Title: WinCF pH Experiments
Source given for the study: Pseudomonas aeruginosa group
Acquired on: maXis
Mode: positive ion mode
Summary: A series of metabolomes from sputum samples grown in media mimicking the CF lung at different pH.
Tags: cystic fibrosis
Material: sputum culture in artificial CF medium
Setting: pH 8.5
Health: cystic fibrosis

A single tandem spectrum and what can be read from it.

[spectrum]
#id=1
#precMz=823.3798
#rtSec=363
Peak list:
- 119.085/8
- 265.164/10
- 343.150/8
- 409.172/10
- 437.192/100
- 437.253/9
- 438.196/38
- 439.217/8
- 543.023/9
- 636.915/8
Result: Low-mass fragments fit 119.085 C9H11+.
